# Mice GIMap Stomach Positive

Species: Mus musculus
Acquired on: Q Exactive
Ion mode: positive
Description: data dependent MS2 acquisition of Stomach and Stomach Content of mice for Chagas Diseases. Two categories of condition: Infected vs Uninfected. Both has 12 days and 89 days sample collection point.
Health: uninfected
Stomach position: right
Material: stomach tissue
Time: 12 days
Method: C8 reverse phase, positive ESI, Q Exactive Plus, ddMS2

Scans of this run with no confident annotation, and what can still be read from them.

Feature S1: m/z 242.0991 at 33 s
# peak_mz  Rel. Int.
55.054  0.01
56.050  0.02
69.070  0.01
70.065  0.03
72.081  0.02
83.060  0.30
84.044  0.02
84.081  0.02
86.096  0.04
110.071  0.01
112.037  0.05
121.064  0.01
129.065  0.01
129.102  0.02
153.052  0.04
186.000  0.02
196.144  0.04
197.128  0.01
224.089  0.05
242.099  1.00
[M+Na]+ of C9H17NO5, probably pantothenic acid, CC(C)(CO)C(O)C(=O)NCCC(=O)O.

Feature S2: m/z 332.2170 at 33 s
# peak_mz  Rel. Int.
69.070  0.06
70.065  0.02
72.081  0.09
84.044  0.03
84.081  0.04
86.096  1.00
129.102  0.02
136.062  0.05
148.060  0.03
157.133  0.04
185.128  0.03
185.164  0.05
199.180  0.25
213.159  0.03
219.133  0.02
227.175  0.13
Ion C15H30N3O5+, likely [M+H]+ of C15H29N3O5; structure open. Class: Polypeptides. (p = 0.98).
Peak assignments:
- m/z 227.175 C12H23N2O2+
- m/z 199.180 C11H23N2O+
- m/z 185.164 C10H21N2O+
- m/z 157.133 C8H17N2O+
- m/z 86.096 C5H12N+
- m/z 72.081 C4H10N+
- m/z 69.070 C5H9+
Candidates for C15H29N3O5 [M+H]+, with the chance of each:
- Ile-Ile-Ser, CCC(C)C(N)C(=O)NC(C(=O)NC(CO)C(=O)O)C(C)CC, p=0.09
- Ile-Leu-Ser, CCC(C)C(N)C(=O)NC(CC(C)C)C(=O)NC(CO)C(=O)O, p=0.08
- Leu-Ile-Ser, CCC(C)C(NC(=O)C(N)CC(C)C)C(=O)NC(CO)C(=O)O, p=0.07
- Leu-Leu-Ser, CC(C)CC(N)C(=O)NC(CC(C)C)C(=O)NC(CO)C(=O)O, p=0.05
- not listed, p=0.71

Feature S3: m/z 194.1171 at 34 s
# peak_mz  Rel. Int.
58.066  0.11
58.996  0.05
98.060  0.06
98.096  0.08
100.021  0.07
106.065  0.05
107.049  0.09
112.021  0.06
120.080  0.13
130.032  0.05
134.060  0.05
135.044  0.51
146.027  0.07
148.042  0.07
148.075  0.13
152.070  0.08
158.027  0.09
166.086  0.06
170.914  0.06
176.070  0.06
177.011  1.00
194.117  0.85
Ion C11H16NO2+, likely [M+H]+ of C11H15NO2; structure open.

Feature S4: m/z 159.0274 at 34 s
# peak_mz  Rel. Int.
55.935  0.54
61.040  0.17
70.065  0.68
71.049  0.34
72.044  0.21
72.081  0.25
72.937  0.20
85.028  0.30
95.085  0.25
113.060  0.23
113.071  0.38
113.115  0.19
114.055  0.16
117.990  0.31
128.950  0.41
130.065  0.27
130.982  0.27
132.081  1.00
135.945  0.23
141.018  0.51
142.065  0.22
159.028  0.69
Neutral losses: H2O to 141.018, C2H2O3 to 85.028. Small ions: 141.018 C6H5O4+, 85.028 C4H5O2+, 71.049 C4H7O+. No formula scored well. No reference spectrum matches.

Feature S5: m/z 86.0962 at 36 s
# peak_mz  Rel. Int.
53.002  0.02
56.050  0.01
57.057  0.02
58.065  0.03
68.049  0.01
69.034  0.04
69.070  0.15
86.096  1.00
Ion C5H12N+, likely [M+H]+ of C5H11N; structure open. (p = 0.80).
Peak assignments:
- m/z 86.096 C5H12N+ (precursor)
- m/z 69.070 C5H9+
- m/z 58.065 C3H8N+
- m/z 56.050 C3H6N+
Candidates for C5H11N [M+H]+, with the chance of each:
- pentan-2-imine, CCCC(C)=N, p=0.07
- Piperidine, C1CCNCC1, p=0.07
- not listed, p=0.86

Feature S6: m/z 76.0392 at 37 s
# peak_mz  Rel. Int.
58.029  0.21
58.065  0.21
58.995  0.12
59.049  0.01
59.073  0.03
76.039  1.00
[M+H]+ of C2H5NO2; best candidate, uncertain: Glycine, NCC(=O)O.

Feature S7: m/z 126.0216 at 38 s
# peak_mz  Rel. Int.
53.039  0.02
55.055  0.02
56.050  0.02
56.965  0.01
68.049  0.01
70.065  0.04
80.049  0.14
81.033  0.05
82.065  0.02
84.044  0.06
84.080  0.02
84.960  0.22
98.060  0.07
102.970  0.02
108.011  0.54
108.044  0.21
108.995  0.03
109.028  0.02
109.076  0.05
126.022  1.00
C2H7NO3S, seen as [M+H]+; assigned to Taurine, NCCS(=O)(=O)O.

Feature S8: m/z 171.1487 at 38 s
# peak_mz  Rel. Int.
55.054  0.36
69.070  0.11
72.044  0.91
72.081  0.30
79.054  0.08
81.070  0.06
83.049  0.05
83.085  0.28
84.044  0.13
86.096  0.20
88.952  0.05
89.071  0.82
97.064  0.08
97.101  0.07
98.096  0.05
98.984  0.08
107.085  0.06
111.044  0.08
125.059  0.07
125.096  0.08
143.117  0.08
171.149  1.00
Ion C9H19N2O+, likely [M+H]+ of C9H18N2O; structure open. (p = 0.89).
Peak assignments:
- m/z 171.149 C9H19N2O+ (precursor)
- m/z 143.117 C7H15N2O+
- m/z 125.096 C8H13O+
- m/z 107.085 C8H11+
- m/z 98.096 C6H12N+
- m/z 97.101 C7H13+
- m/z 97.064 C6H9O+
- m/z 89.071 C3H9N2O+
- m/z 86.096 C5H12N+
- m/z 84.044 C4H6NO+
- m/z 83.085 C6H11+
- m/z 83.049 C5H7O+
- m/z 81.070 C6H9+
- m/z 79.054 C6H7+
- m/z 72.081 C4H10N+
- m/z 72.044 C3H6NO+
- m/z 69.070 C5H9+
- m/z 55.054 C4H7+
Candidates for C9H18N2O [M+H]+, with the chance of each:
- 3-Cyclohexyl-1,1-dimethylurea, CN(C)C(=O)NC1CCCCC1, p=0.36
- not listed, p=0.64

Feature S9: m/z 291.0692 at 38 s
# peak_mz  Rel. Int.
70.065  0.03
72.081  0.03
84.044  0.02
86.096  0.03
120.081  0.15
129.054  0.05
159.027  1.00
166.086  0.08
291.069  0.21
[M+Na]+ of C10H12N4O5, probably Inosine, O=c1nc[nH]c2c1ncn2C1OC(CO)C(O)C1O. (p = 0.83).
Peak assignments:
- m/z 291.069 C10H12N4NaO5+ (precursor)
- m/z 166.086 C9H12NO2+
- m/z 159.027 C5H4N4NaO+
- m/z 129.054 C6H9O3+
- m/z 120.081 C8H10N+
Candidates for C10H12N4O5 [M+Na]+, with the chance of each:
- Inosine, O=c1nc[nH]c2c1ncn2C1OC(CO)C(O)C1O, p=0.83
- not listed, p=0.17

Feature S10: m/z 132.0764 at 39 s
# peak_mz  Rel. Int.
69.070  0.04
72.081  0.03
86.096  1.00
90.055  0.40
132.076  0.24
The ion is C4H10N3O2+. Some main peaks are unassigned, so the spectrum may be mixed.

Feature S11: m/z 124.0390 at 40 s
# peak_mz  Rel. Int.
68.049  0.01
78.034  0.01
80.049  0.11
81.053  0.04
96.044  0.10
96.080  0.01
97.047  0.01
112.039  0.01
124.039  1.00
Likely nicotinic acid, O=C(O)c1cccnc1 or a close isomer (C6H5NO2, [M+H]+). (p = 0.74).
Peak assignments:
- m/z 124.039 C6H6NO2+ (precursor)
- m/z 96.044 C5H6NO+
- m/z 80.049 C5H6N+
- m/z 78.034 C5H4N+
- m/z 68.049 C4H6N+
Candidates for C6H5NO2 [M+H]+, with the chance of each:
- nicotinic acid, O=C(O)c1cccnc1, p=0.37
- Isonicotinic acid, O=C(O)c1ccncc1, p=0.07
- 1,4-dihydrofuro[3,4-b]pyrrol-6-one, O=C1OCc2cc[nH]c21, p=0.03
- not listed, p=0.53

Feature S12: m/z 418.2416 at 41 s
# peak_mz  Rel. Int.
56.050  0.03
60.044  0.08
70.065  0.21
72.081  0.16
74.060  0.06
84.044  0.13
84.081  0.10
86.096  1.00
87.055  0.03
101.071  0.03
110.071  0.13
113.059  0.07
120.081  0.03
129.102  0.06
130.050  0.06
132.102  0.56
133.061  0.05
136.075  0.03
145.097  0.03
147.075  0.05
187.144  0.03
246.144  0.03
Ion formula probably C20H36NO8+. (p = 0.57).
Peak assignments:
- m/z 132.102 C6H14NO2+
- m/z 130.050 C5H8NO3+
- m/z 113.059 C6H9O2+
- m/z 86.096 C5H12N+
- m/z 84.081 C5H10N+
- m/z 84.044 C4H6NO+
- m/z 74.060 C3H8NO+
- m/z 72.081 C4H10N+
- m/z 70.065 C4H8N+
- m/z 60.044 C2H6NO+

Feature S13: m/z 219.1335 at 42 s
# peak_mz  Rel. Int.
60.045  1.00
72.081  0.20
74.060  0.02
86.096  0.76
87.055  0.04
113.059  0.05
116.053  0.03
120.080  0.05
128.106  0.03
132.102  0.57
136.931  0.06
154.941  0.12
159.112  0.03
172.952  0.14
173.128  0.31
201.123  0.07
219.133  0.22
Ion C9H19N2O4+, likely [M+H]+ of C9H18N2O4; structure open. Class: Carboxylic acids and derivatives. (p = 0.99).
Peak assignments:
- m/z 219.133 C9H19N2O4+ (precursor)
- m/z 201.123 C9H17N2O3+
- m/z 173.128 C8H17N2O2+
- m/z 132.102 C6H14NO2+
- m/z 120.080 C8H10N+
- m/z 113.059 C6H9O2+
- m/z 86.096 C5H12N+
- m/z 72.081 C4H10N+
- m/z 60.045 C2H6NO+
Candidates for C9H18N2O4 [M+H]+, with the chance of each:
- Serylleucine, CC(C)CC(NC(=O)C(N)CO)C(=O)O, p=0.30
- Ser-Ile, CCC(C)C(NC(=O)C(N)CO)C(=O)O, p=0.13
- not listed, p=0.57

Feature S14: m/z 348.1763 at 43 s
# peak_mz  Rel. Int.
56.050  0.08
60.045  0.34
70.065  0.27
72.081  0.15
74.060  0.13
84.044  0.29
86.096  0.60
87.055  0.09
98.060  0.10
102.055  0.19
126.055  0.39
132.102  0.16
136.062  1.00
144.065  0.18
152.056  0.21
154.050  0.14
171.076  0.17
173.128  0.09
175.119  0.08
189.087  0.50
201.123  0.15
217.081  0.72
The ion is C14H26N3O7+. (p = 1.00).
Peak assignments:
- m/z 217.081 C8H13N2O5+
- m/z 201.123 C9H17N2O3+
- m/z 189.087 C7H13N2O4+
- m/z 173.128 C8H17N2O2+
- m/z 171.076 C7H11N2O3+
- m/z 154.050 C7H8NO3+
- m/z 144.065 C6H10NO3+
- m/z 132.102 C6H14NO2+
- m/z 126.055 C6H8NO2+
- m/z 102.055 C4H8NO2+
- m/z 98.060 C5H8NO+
- m/z 87.055 C3H7N2O+
- m/z 86.096 C5H12N+
- m/z 84.044 C4H6NO+
- m/z 74.060 C3H8NO+
- m/z 72.081 C4H10N+
- m/z 70.065 C4H8N+
- m/z 60.045 C2H6NO+
- m/z 56.050 C3H6N+

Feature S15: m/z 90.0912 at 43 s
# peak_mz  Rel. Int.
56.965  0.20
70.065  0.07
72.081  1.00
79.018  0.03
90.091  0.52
[M+H]+ of C4H11NO; a weak lead is Dimethylethanolamine, CN(C)CCO or something close to it. (p = 0.51).
Peak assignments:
- m/z 90.091 C4H12NO+ (precursor)
- m/z 72.081 C4H10N+
Candidates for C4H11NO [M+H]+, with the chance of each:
- Dimethylethanolamine, CN(C)CCO, p=0.49
- not listed, p=0.51
